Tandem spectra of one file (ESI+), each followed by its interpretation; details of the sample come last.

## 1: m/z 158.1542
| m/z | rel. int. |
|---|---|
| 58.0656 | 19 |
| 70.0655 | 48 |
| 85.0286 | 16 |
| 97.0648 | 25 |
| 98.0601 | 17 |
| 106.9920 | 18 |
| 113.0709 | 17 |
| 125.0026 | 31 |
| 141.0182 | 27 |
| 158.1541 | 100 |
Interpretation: Main product ions: 70.0655 C4H8N+, 58.0656 C3H8N+. Ion C9H20NO+, likely [M+H]+ of C9H19NO; structure open. Eluted at 23 s.

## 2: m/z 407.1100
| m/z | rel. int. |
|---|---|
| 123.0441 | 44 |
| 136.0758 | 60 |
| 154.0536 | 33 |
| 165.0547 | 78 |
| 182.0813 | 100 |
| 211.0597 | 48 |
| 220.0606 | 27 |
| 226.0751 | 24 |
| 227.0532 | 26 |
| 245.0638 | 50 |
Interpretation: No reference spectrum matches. Formula candidates: C19H23N2O4S2+ (96% of fragment height). Eluted at 23 s.

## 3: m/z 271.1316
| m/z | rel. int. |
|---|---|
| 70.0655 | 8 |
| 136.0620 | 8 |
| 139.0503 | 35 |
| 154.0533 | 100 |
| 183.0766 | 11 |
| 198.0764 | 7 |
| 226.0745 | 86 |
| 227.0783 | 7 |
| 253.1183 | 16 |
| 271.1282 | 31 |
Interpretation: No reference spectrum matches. No confident formula. Mass differences fit C2H7N to 226.0745. Fragments with one fitting formula: 70.0655 C4H8N+. Eluted at 24 s.

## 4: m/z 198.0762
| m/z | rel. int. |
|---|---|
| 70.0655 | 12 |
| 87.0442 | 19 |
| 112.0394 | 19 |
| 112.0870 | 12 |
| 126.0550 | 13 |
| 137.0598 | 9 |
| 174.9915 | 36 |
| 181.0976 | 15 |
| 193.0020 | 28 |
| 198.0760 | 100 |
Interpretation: Reads as calcium adduct ion (CaC3H16N3O4+). Eluted at 24 s.

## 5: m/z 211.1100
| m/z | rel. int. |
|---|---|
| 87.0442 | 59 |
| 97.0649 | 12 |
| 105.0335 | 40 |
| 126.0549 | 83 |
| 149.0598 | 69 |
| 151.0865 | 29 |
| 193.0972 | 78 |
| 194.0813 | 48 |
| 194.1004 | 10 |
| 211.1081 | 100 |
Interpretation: Peaks explained: 193.0972 C10H13N2O2+, 149.0598 C9H9O2+, 126.0549 C6H8NO2+, 87.0442 C4H7O2+. Ion C10H15N2O3+, likely [M+H]+ of C10H14N2O3; structure open. Eluted at 24 s.

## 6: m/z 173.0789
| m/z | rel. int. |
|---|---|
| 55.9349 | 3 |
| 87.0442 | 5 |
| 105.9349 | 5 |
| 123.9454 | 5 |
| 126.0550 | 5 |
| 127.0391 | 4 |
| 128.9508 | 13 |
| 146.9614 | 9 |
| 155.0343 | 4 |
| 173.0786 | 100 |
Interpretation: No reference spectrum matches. No confident formula. Eluted at 24 s.

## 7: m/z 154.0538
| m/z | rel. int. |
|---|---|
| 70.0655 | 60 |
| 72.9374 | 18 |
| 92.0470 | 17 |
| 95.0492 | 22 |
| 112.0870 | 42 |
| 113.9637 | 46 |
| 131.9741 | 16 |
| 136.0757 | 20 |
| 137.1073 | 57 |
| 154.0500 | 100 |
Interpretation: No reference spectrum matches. No confident formula. Eluted at 24 s.

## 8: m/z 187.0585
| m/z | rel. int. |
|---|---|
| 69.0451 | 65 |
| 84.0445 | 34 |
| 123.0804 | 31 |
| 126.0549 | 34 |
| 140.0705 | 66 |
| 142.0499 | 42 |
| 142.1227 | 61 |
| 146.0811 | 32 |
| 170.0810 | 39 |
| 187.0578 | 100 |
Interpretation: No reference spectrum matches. No confident formula. Fragments with one fitting formula: 142.0499 C6H8NO3+, 84.0445 C4H6NO+, 69.0451 C3H5N2+. Eluted at 25 s.

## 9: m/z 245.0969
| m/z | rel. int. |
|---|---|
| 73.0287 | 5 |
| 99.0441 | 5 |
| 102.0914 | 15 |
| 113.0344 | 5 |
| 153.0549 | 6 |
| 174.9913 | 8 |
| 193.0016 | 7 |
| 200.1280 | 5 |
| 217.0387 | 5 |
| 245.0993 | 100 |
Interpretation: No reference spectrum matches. No confident formula. Fragments with one fitting formula: 113.0344 C4H5N2O2+, 73.0287 C3H5O2+. Eluted at 25 s.

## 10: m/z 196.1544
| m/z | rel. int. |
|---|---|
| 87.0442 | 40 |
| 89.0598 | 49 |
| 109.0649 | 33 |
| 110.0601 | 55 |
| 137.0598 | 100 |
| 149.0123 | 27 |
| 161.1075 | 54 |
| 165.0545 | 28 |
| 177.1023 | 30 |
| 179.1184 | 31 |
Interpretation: Assigned ions: 89.0598 C4H9O2+, 87.0442 C4H7O2+. Ion formula probably C8H22NO4+. Much of the strong signal is not assigned to this ion. Eluted at 26 s.

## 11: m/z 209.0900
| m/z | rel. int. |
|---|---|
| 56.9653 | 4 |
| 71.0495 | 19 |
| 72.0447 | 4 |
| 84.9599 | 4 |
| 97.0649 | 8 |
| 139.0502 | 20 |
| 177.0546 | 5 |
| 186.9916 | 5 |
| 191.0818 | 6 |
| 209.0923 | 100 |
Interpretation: Main product ions: 191.0818 C10H11N2O2+, 139.0502 C6H7N2O2+, 97.0649 C6H9O+, 72.0447 C3H6NO+, 71.0495 C4H7O+. Ion C10H13N2O3+, likely [M+H]+ of C10H12N2O3; structure open. Eluted at 26 s.

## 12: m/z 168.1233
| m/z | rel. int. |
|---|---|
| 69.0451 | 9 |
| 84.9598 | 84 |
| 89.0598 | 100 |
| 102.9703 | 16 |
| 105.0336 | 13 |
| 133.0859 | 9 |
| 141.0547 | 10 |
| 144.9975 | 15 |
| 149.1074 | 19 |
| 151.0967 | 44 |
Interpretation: Fragment formulas: 151.0967 C6H15O4+, 133.0859 C6H13O3+, 89.0598 C4H9O2+. [M+NH4]+ of C6H14O4, probably Triethylene glycol, OCCOCCOCCO. Eluted at 26 s.

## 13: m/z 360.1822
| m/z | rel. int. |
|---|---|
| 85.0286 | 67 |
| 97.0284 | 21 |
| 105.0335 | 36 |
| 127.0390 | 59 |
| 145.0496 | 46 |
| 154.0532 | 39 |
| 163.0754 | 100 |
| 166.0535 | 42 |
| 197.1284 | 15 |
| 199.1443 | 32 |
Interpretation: [M+NH4]+ of C20H22O5; a weak lead is Di(propylene glycol) dibenzoate, CC(COCC(C)OC(=O)c1ccccc1)OC(=O)c1ccccc1 or something close to it. Likely class: Benzene and substituted derivatives. A better scan would help confirm this. Eluted at 27 s.
Possible structures for C20H22O5 [M+NH4]+ (probability): Di(propylene glycol) dibenzoate, CC(COCC(C)OC(=O)c1ccccc1)OC(=O)c1ccccc1 (0.29); 2-(2-benzoyloxypropoxy)propyl benzoate, CC(COC(=O)c1ccccc1)OCC(C)OC(=O)c1ccccc1 (0.15); 2-(1-benzoyloxypropan-2-yloxy)propyl benzoate, CC(COC(=O)c1ccccc1)OC(C)COC(=O)c1ccccc1 (0.08); 3-(3-benzoyloxypropoxy)propyl benzoate, O=C(OCCCOCCCOC(=O)c1ccccc1)c1ccccc1 (0.04); something else (0.44)

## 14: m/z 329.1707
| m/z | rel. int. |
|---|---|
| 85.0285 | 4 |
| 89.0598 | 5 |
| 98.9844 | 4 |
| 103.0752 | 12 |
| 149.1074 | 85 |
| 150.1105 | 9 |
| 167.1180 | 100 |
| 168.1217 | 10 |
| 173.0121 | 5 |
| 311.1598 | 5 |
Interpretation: Assigned ions: 311.1598 C15H23N2O5+, 167.1180 C9H15N2O+, 149.1074 C9H13N2+, 103.0752 C5H11O2+, 89.0598 C4H9O2+, 85.0285 C4H5O2+. Ion formula probably C15H25N2O6+. Eluted at 27 s.

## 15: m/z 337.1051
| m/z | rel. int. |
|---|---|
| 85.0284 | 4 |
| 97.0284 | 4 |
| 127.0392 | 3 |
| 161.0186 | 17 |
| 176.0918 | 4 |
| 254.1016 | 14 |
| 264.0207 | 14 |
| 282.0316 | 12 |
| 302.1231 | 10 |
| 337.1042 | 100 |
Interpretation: Ion formula probably C18H18NaO5+. A better scan would help confirm this. Eluted at 28 s.

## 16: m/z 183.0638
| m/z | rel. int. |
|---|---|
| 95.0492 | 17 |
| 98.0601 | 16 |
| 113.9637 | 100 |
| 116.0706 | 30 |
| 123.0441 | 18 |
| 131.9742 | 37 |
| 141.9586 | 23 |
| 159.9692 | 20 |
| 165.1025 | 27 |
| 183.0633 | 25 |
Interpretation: Ion formula probably C9H11O4+. A better scan would help confirm this. Much of the strong signal is not assigned to this ion. Eluted at 28 s.

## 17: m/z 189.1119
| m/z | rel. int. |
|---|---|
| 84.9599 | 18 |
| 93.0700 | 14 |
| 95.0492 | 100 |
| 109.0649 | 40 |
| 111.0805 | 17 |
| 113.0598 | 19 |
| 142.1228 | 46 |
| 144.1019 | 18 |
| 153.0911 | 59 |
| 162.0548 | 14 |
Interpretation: Peaks explained: 153.0911 C9H13O2+, 95.0492 C6H7O+. Ion C9H17O4+, likely [M+H]+ of C9H16O4; structure open. Eluted at 28 s.

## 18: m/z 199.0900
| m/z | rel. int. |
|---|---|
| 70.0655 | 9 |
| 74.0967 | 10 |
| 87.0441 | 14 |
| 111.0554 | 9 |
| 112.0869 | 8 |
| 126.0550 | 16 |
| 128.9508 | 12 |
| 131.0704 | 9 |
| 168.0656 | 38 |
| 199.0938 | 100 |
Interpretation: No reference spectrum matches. No confident formula. Fragments with one fitting formula: 111.0554 C5H7N2O+, 74.0967 C4H12N+, 70.0655 C4H8N+. Eluted at 28 s.

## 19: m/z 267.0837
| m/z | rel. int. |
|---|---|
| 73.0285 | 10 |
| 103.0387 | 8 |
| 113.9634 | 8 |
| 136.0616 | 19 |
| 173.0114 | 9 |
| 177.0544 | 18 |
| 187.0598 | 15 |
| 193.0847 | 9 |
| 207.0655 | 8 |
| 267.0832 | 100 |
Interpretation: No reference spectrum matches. No confident formula. Mass differences fit C2H2O3 to 193.0847. Fragments with one fitting formula: 103.0387 C4H7O3+, 73.0285 C3H5O2+. Eluted at 28 s.

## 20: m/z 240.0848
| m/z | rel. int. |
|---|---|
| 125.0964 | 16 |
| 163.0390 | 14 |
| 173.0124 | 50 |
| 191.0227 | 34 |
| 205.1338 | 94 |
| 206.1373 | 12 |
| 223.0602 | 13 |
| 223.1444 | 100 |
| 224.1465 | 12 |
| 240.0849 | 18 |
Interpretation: Ion formula probably C11H14NO5+. A better scan would help confirm this. Much of the strong signal is not assigned to this ion. Eluted at 29 s.

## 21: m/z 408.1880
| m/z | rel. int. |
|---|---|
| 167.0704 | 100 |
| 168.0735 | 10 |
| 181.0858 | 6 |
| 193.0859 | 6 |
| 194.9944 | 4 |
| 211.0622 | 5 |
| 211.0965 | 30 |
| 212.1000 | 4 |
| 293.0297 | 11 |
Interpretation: Fragment formulas: 211.0965 C11H15O4+, 193.0859 C11H13O3+, 181.0858 C10H13O3+, 167.0704 C9H11O3+. [M+NH4]+ of C17H26O10; a weak lead is COc1cc(CC(O)CO)cc(OC)c1OC1OC(CO)C(O)C(O)C1O or something close to it. Eluted at 29 s.
Possible structures for C17H26O10 [M+NH4]+ (probability): COc1cc(CC(O)CO)cc(OC)c1OC1OC(CO)C(O)C(O)C1O (0.52); Todatriol glucoside, COc1cc(CC(O)COC2OC(CO)C(O)C(O)C2O)cc(O)c1OC (0.10); COc1cc(CC(O)COC2OC(CO)C(O)C(O)C2O)cc(OC)c1O (0.06); something else (0.32)

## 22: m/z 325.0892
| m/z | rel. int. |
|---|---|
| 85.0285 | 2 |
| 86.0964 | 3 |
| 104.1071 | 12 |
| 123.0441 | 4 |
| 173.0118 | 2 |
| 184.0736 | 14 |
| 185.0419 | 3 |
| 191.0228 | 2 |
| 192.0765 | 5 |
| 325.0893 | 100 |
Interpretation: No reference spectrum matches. No confident formula. Fragments with one fitting formula: 104.1071 C5H14NO+, 86.0964 C5H12N+, 85.0285 C4H5O2+. Eluted at 29 s.

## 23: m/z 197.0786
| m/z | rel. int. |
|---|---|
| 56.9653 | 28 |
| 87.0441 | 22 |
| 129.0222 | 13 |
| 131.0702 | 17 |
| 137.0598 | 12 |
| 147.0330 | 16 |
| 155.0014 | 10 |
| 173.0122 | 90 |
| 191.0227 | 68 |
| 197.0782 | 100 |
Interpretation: Ion formula probably C8H14NaO4+. A better scan would help confirm this. Much of the strong signal is not assigned to this ion. Eluted at 29 s.

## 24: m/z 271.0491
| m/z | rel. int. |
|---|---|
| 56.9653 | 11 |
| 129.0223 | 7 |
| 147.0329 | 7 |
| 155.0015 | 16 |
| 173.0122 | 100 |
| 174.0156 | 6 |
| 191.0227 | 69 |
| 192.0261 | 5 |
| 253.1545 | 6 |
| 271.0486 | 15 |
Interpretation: Likely metal adduct ion. Eluted at 30 s.

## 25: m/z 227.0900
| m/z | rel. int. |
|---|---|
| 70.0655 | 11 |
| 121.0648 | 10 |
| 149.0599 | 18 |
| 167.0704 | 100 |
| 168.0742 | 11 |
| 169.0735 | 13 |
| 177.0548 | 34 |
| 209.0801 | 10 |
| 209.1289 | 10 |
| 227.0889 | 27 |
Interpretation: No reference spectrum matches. No confident formula. Fragments with one fitting formula: 70.0655 C4H8N+. Eluted at 30 s.

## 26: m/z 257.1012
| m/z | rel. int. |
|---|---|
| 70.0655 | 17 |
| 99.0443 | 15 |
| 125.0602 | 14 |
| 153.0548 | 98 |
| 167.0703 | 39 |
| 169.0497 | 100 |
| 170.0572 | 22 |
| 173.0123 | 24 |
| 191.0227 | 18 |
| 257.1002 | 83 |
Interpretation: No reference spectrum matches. No confident formula. Mass differences fit C5H8O4 to 125.0602. Fragments with one fitting formula: 70.0655 C4H8N+. Eluted at 30 s.

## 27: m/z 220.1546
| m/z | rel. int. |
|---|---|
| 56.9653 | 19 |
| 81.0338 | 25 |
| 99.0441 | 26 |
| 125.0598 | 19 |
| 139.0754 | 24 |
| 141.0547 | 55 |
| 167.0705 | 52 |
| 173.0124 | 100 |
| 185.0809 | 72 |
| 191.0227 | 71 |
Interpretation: Ion formula probably C10H22NO4+. A better scan would help confirm this. Much of the strong signal is not assigned to this ion. Eluted at 31 s.

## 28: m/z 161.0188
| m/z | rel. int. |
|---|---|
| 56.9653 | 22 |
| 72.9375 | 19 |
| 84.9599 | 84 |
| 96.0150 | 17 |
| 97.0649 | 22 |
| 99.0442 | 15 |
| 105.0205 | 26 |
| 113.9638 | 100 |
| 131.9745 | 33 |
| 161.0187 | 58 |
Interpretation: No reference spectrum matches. No confident formula. Eluted at 31 s.

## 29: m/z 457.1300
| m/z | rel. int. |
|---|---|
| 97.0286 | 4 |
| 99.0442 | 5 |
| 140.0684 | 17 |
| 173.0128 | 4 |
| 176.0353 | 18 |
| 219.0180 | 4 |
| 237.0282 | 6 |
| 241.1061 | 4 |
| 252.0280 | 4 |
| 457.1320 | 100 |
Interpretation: Ion formula probably C18H26NaO12+. Another ion of the same compound would help confirm this. Eluted at 31 s.

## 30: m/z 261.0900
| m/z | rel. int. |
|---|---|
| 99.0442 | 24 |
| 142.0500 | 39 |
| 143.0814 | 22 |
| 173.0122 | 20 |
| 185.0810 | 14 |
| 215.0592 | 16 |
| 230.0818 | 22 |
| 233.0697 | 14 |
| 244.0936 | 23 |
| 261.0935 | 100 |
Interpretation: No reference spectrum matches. No confident formula. Fragments with one fitting formula: 143.0814 C6H11N2O2+, 142.0500 C6H8NO3+. Eluted at 32 s.

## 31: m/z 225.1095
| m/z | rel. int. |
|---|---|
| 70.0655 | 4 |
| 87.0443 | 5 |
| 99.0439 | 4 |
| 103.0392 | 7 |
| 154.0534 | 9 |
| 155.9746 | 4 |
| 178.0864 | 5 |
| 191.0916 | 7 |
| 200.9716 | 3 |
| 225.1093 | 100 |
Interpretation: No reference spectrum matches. No confident formula. Fragments with one fitting formula: 103.0392 C4H7O3+, 87.0443 C4H7O2+, 70.0655 C4H8N+. Eluted at 32 s.

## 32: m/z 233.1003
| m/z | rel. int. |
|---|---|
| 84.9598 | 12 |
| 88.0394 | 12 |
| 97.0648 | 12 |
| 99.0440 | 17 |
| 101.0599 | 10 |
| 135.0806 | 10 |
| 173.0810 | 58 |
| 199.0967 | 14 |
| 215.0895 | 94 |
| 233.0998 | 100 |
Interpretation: Ion C8H18NaO6+, likely [M+Na]+ of C8H18O6; structure open. A better scan would help confirm this. Eluted at 32 s.

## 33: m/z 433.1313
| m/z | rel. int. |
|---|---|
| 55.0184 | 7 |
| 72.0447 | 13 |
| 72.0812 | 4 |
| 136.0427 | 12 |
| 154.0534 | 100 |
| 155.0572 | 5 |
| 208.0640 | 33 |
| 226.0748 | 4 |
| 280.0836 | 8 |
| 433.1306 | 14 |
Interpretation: Peaks explained: 208.0640 C7H14NO4S+, 154.0534 C4H12NO3S+, 72.0447 C3H6NO+. Ion C14H29N2O9S2+, likely [M+H]+ of C14H28N2O9S2; structure open. Eluted at 33 s.
Possible structures for C14H28N2O9S2 [M+H]+ (probability): CC(C)(CS(=O)(=O)O)NC(=O)CCOCCC(=O)NC(C)(C)CS(=O)(=O)O (in silico) (0.13); something else (0.87)

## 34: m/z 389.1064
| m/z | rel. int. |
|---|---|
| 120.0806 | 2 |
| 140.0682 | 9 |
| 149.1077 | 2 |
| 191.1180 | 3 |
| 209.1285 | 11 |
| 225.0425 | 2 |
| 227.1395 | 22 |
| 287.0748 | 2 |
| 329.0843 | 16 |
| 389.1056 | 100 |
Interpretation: Ion formula probably C14H22NaO11+. Another ion of the same compound would help confirm this. Eluted at 33 s.

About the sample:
Species: Homo sapiens
Instrument: Q Exactive
Study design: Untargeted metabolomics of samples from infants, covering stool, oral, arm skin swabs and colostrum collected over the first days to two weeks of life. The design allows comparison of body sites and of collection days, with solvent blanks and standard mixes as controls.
Material: arm skin swab
Extract: ethanol-water (9:1)
Method: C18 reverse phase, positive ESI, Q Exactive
Time: day 4
Repository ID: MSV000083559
